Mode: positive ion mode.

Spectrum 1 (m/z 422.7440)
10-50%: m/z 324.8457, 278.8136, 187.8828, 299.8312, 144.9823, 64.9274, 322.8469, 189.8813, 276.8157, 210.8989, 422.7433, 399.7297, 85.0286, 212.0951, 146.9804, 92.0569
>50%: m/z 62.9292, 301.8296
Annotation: Likely inorganic or metal-containing ion. Estimated probability 0.80. Elutes at 5.9 min. Energy setting: 53.

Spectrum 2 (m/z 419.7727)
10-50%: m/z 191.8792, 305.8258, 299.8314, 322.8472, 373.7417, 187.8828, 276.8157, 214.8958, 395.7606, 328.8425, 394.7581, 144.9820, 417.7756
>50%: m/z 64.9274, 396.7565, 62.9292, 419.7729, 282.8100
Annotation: Likely inorganic or metal-containing ion. Estimated probability 0.80. Elutes at 5.9 min. Energy setting: 53.

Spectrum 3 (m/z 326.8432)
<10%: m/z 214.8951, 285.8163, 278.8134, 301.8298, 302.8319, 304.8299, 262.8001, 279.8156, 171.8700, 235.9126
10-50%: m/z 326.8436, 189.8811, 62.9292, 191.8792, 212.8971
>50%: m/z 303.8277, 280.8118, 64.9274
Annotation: Likely inorganic or metal-containing ion. Estimated probability 0.80. Elutes at 5.9 min. Energy setting: 53.

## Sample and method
Mass spectrometer: Thermo Q Exactive Orbitrap
Run type: pooled QC
Method: MS/MS positive mode
Sample metadata: material: Cultured cells; chromatography: HILIC; SeQuant ZIC-pHILIC (150 x 4.2 mm, 5 um)
Data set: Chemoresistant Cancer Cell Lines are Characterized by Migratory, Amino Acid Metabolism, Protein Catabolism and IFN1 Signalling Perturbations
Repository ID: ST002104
